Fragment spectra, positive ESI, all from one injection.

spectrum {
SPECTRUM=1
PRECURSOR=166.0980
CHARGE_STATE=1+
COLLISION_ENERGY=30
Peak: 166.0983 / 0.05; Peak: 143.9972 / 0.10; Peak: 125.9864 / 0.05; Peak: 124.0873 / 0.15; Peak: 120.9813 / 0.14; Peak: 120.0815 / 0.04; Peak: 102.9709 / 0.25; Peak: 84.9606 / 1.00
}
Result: Fragments with one fitting formula: 124.0873 C6H10N3+. RT = 12.6 min

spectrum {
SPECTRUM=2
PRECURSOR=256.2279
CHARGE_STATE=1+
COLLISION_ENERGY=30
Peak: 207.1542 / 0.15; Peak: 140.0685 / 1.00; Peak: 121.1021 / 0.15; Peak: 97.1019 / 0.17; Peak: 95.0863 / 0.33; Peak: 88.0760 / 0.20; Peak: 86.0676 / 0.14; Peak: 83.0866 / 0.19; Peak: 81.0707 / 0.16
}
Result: Fragments with one fitting formula: 97.1019 C7H13+, 95.0863 C7H11+, 88.0760 C4H10NO+, 83.0866 C6H11+, 81.0707 C6H9+. RT = 12.6 min

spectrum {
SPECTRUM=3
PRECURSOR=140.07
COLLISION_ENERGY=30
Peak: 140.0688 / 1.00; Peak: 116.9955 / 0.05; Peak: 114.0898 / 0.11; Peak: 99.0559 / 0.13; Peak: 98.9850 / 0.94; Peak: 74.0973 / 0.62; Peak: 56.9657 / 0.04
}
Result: Fragments with one fitting formula: 99.0559 C4H7N2O+, 74.0973 C4H12N+. RT = 12.7 min

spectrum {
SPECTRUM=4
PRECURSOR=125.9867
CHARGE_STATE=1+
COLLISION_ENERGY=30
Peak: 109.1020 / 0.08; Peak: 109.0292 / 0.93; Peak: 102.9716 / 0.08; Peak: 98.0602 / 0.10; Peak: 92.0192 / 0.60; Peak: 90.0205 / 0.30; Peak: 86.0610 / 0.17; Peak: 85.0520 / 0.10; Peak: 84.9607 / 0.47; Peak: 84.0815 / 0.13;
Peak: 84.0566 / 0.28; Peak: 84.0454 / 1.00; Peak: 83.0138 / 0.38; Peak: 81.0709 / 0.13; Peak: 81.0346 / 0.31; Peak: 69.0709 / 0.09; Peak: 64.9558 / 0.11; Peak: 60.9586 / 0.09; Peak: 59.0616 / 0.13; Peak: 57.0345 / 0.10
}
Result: No annotation. RT = 12.7 min

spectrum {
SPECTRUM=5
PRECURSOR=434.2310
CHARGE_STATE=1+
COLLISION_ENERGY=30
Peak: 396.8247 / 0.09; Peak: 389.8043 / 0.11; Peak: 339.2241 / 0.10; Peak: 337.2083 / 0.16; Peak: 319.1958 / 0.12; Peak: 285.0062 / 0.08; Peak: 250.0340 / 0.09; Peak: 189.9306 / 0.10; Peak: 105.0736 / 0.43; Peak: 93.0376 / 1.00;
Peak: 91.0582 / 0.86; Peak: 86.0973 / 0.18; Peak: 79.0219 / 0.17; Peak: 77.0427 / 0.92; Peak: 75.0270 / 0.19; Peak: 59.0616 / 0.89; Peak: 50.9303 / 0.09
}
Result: Fragments with one fitting formula: 86.0973 C5H12N+, 59.0616 C2H7N2+. RT = 12.7 min

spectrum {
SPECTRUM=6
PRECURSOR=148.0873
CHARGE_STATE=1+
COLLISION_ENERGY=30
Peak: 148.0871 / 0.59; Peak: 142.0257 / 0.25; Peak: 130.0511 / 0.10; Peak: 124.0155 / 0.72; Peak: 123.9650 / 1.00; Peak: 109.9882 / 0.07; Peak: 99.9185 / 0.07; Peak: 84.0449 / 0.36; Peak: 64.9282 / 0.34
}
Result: Unknown. RT = 12.7 min

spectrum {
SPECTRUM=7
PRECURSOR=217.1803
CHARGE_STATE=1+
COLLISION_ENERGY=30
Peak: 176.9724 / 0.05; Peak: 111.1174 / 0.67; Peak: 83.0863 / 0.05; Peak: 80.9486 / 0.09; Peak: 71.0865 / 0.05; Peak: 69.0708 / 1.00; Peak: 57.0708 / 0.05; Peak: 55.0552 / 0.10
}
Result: Fragments with one fitting formula: 111.1174 C8H15+, 69.0708 C5H9+, 57.0708 C4H9+, 55.0552 C4H7+. RT = 12.7 min

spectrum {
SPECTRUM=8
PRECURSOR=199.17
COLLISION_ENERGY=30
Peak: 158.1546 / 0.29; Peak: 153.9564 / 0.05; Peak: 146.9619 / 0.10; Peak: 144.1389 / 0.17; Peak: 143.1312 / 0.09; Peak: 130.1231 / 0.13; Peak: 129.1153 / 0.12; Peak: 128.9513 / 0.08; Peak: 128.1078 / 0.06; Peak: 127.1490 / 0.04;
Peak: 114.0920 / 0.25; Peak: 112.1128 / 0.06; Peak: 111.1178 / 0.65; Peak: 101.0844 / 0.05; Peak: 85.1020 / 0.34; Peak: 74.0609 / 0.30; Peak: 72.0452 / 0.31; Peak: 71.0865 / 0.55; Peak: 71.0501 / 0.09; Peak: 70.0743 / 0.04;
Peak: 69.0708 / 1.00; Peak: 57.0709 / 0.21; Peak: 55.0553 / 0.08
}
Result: Fragments with one fitting formula: 128.1078 C7H14NO+, 111.1178 C8H15+, 85.1020 C6H13+, 71.0865 C5H11+, 71.0501 C4H7O+, 69.0708 C5H9+, 57.0709 C4H9+, 55.0553 C4H7+. RT = 12.7 min

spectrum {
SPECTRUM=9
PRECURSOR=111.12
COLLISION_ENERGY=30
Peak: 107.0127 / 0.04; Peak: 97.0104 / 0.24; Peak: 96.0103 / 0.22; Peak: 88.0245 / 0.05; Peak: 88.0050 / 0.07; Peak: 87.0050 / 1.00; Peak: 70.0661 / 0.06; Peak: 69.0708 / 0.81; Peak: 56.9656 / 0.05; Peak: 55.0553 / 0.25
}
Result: No annotation. The spectrum may be mixed. RT = 12.7 min

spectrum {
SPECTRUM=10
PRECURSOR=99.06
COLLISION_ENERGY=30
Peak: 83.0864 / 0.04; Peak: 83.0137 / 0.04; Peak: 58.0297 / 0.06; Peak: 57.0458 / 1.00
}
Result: No confident match or formula. RT = 12.7 min

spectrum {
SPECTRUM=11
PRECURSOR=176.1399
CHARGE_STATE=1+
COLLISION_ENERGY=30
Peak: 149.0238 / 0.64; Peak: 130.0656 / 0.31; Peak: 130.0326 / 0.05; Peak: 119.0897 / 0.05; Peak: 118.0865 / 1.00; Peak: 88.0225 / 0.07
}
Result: Fragments with one fitting formula: 118.0865 C5H12NO2+. RT = 12.7 min

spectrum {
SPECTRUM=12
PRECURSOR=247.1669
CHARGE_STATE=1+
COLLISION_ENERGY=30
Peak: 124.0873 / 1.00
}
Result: The ion at 124.0873 would be the monomer if this is a proton-bound dimer. Fragments with one fitting formula: 124.0873 C6H10N3+. RT = 12.7 min

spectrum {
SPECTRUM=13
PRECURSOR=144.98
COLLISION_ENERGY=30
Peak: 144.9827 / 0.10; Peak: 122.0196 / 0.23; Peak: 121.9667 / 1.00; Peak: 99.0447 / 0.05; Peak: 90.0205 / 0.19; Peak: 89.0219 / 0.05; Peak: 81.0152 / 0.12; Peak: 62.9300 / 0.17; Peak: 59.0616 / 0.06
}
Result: No annotation. RT = 12.8 min

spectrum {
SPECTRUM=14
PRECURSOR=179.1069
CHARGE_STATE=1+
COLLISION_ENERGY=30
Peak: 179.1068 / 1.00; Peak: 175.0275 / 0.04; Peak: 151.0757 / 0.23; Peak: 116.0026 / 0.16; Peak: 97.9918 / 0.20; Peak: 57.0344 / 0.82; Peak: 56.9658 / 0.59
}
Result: Fragments with one fitting formula: 57.0344 C3H5O+. RT = 12.8 min

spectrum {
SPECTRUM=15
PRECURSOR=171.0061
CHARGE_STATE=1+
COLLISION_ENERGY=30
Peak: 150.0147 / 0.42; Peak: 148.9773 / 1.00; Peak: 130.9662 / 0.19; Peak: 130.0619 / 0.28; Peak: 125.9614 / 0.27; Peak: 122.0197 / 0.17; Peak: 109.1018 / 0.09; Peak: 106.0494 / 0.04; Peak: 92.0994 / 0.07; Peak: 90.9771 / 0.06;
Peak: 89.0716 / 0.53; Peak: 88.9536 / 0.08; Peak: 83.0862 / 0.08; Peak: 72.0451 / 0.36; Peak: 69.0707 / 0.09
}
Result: Reads as inorganic or metal-containing ion. Confidence 0.80. The spectrum may be mixed. RT = 12.8 min

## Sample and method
Source: Zea mays
MS platform: Thermo Q Exactive Orbitrap
Method: positive mode
Time: 16 days after pollination
Treatment: control temperature (normal day / normal night)
Material: Maize kernel
This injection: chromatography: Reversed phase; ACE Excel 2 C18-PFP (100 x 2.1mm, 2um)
Dataset: 2014 Biotron Experiment Metabolites
Accession: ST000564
